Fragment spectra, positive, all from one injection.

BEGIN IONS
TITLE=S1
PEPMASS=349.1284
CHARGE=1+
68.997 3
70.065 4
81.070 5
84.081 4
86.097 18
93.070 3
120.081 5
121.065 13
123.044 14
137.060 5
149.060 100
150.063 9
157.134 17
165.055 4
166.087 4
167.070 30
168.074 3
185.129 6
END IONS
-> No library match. Formula: undetermined. Small ions: 120.081 C8H10N+, 86.097 C5H12N+, 81.070 C6H9+. Commonly read as 86.097 (leucine or isoleucine immonium), though other structures fit. Retention time: 2.6 min.

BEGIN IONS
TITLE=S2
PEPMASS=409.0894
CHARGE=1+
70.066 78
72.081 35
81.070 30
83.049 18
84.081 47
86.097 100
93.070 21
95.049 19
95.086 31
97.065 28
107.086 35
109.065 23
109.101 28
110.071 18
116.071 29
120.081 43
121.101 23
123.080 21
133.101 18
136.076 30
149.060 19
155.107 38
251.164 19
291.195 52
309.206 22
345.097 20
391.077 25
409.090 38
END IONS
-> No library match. Formula: undetermined. Small ions: 120.081 C8H10N+, 116.071 C5H10NO2+, 109.101 C8H13+, 107.086 C8H11+, 95.086 C7H11+, 93.070 C7H9+, 86.097 C5H12N+, 84.081 C5H10N+, 81.070 C6H9+, 72.081 C4H10N+, 70.066 C4H8N+. Commonly read as 120.081 (phenylalanine immonium), 86.097 (leucine or isoleucine immonium), 84.081 (lysine or pipecolate immonium), though other structures fit. Retention time: 2.6 min.

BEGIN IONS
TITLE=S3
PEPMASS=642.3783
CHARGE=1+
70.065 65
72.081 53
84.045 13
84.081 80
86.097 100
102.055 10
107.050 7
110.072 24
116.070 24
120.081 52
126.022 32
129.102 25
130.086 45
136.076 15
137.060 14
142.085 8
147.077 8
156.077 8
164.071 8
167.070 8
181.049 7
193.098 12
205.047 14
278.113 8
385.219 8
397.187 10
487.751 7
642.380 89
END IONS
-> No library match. Formula: undetermined. Small ions: 136.076 C8H10NO+, 120.081 C8H10N+, 116.070 C5H10NO2+, 107.050 C7H7O+, 102.055 C4H8NO2+, 86.097 C5H12N+, 84.081 C5H10N+, 84.045 C4H6NO+, 72.081 C4H10N+, 70.065 C4H8N+. Commonly read as 120.081 (phenylalanine immonium), 86.097 (leucine or isoleucine immonium), 84.081 (lysine or pipecolate immonium), though other structures fit. Retention time: 2.6 min.

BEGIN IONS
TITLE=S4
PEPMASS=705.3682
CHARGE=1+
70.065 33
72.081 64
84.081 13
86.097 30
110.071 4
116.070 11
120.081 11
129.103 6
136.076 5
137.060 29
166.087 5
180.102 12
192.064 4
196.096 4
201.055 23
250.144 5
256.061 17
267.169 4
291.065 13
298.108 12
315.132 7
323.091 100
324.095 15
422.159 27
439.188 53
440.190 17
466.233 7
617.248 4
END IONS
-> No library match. Formula: undetermined. Small ions: 136.076 C8H10NO+, 129.103 C6H13N2O+, 120.081 C8H10N+, 116.070 C5H10NO2+, 86.097 C5H12N+, 84.081 C5H10N+, 72.081 C4H10N+, 70.065 C4H8N+. Commonly read as 86.097 (leucine or isoleucine immonium), 70.065 (proline immonium), though other structures fit. Retention time: 2.6 min.

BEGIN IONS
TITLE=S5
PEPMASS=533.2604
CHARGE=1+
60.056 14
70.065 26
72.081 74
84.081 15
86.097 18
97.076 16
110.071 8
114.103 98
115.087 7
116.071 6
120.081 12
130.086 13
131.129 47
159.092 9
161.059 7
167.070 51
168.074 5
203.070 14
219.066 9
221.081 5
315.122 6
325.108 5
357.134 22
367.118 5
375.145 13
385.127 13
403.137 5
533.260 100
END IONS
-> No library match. Ranked ion formulas (unconfirmed): C26H37N4O8+ 0.33. Small ions: 159.092 C10H11N2+, 131.129 C5H15N4+, 120.081 C8H10N+, 116.071 C5H10NO2+, 115.087 C5H11N2O+, 97.076 C5H9N2+, 86.097 C5H12N+, 84.081 C5H10N+, 72.081 C4H10N+, 70.065 C4H8N+. Commonly read as 86.097 (leucine or isoleucine immonium), 70.065 (proline immonium), though other structures fit. Retention time: 2.6 min.

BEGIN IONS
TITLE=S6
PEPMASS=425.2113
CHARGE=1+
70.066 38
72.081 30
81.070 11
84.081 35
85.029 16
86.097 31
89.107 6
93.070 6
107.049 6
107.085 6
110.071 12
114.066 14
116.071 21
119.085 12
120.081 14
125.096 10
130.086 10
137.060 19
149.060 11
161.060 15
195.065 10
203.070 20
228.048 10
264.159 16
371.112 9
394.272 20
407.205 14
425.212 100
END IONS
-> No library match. Formula: undetermined. Small ions: 120.081 C8H10N+, 119.085 C9H11+, 116.071 C5H10NO2+, 107.085 C8H11+, 107.049 C7H7O+, 93.070 C7H9+, 89.107 C4H13N2+, 86.097 C5H12N+, 85.029 C4H5O2+, 84.081 C5H10N+, 81.070 C6H9+, 72.081 C4H10N+, 70.066 C4H8N+. Commonly read as 120.081 (phenylalanine immonium), 86.097 (leucine or isoleucine immonium), 84.081 (lysine or pipecolate immonium), though other structures fit. Retention time: 2.7 min.

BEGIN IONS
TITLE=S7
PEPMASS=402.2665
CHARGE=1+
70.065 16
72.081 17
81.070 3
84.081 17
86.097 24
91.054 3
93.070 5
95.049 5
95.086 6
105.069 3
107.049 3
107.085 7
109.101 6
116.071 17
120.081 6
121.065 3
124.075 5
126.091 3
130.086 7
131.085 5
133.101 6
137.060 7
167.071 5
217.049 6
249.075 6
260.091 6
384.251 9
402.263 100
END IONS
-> Ion C24H36NO4+, likely [M+H]+ of C24H35NO4; structure open. Estimated probability 0.74. Retention time: 2.7 min.
Fragment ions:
  402.263 precursor
  384.251 C24H34NO3+ (H2O lost)
  260.091 C14H14NO4+
  217.049 C12H9O4+
  167.071 C9H11O3+
  137.060 C8H9O2+
  131.085 C10H11+
  130.086 C6H12NO2+
  126.091 C7H12NO+
  124.075 C7H10NO+
  121.065 C8H9O+
  120.081 C8H10N+
  116.071 C5H10NO2+
  109.101 C8H13+
  107.085 C8H11+
  107.049 C7H7O+
  105.069 C8H9+
  95.086 C7H11+
  95.049 C6H7O+
  93.070 C7H9+
  91.054 C7H7+
  86.097 C5H12N+
  84.081 C5H10N+
  81.070 C6H9+
  72.081 C4H10N+
  70.065 C4H8N+

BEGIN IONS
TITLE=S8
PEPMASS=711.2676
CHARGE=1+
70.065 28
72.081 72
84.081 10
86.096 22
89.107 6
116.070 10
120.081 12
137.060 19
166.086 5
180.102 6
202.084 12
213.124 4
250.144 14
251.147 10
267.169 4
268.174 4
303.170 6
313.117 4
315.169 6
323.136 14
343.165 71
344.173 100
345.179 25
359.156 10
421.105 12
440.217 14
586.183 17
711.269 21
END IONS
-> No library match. Formula: undetermined. Small ions: 120.081 C8H10N+, 116.070 C5H10NO2+, 89.107 C4H13N2+, 86.096 C5H12N+, 84.081 C5H10N+, 72.081 C4H10N+, 70.065 C4H8N+. Commonly read as 86.096 (leucine or isoleucine immonium), 70.065 (proline immonium), though other structures fit. Retention time: 2.8 min.

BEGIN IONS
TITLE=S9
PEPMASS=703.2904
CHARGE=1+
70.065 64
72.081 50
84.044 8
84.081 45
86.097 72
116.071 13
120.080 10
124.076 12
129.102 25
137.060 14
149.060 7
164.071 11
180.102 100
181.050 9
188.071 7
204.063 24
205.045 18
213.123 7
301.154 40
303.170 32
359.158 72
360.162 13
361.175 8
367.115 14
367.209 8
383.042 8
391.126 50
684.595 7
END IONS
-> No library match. Ranked ion formulas (unconfirmed): C31H47N2O16+ 0.13. Small ions: 120.080 C8H10N+, 116.071 C5H10NO2+, 86.097 C5H12N+, 84.081 C5H10N+, 84.044 C4H6NO+, 72.081 C4H10N+, 70.065 C4H8N+. Commonly read as 86.097 (leucine or isoleucine immonium), 84.081 (lysine or pipecolate immonium), 70.065 (proline immonium), though other structures fit. Retention time: 2.8 min.

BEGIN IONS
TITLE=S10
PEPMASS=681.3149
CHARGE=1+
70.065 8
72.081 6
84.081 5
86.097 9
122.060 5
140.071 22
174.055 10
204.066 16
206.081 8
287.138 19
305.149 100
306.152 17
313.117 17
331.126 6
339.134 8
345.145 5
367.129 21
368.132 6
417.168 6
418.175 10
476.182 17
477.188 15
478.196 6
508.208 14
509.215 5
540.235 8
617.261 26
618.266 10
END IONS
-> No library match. Formula: undetermined. Small ions: 86.097 C5H12N+, 84.081 C5H10N+, 72.081 C4H10N+, 70.065 C4H8N+. Retention time: 2.9 min.

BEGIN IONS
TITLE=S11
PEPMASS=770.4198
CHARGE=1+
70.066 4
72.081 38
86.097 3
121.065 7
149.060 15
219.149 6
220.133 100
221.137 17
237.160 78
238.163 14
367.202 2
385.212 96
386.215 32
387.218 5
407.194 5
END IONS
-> Ion formula probably C44H57N4O8+. What was isolated is the M+1 isotope of that ion. Estimated probability 0.68. Retention time: 3.0 min.

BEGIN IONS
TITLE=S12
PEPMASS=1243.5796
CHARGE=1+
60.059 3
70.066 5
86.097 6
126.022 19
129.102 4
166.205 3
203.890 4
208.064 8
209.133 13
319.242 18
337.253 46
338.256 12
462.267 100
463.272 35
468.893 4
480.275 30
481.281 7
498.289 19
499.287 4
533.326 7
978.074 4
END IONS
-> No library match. Formula: undetermined. Small ions: 86.097 C5H12N+, 70.066 C4H8N+. Retention time: 3.2 min.

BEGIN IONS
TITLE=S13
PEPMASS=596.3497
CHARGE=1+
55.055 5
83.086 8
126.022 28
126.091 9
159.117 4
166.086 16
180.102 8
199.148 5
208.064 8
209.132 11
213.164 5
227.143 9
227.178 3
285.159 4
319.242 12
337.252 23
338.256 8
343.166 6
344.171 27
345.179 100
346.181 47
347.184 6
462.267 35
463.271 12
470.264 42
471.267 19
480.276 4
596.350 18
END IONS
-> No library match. Formula: undetermined. Small ions: 83.086 C6H11+, 55.055 C4H7+. Retention time: 3.3 min.

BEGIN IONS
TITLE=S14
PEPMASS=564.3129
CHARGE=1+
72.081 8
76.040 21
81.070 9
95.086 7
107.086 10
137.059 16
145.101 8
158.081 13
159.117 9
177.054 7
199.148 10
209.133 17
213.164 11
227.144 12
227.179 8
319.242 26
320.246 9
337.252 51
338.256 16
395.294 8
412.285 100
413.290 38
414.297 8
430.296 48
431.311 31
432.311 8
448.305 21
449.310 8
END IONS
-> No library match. Ranked ion formulas (unconfirmed): C28H47NNaO9+ 0.08. Small ions: 159.117 C12H15+, 145.101 C11H13+, 107.086 C8H11+, 95.086 C7H11+, 81.070 C6H9+, 76.040 C2H6NO2+, 72.081 C4H10N+. Retention time: 3.4 min.

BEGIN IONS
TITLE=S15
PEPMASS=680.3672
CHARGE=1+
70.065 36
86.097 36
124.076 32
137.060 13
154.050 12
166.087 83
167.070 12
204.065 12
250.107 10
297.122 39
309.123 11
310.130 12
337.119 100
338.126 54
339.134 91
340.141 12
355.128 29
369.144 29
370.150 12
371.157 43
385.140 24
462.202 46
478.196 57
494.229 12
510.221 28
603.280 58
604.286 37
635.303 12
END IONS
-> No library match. Formula: undetermined. Small ions: 86.097 C5H12N+, 70.065 C4H8N+. Commonly read as 86.097 (leucine or isoleucine immonium), 70.065 (proline immonium), though other structures fit. Retention time: 3.4 min.

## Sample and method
Source: Mus musculus
Mass spectrometer: Q Exactive
Study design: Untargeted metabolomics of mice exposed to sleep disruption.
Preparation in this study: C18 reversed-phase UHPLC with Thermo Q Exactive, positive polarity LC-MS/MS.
Strain: C57BL/6N
Treatment: sleep disruption (group not specified)
Method: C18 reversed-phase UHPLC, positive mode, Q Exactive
Dataset: ONR MouseStudy
Repository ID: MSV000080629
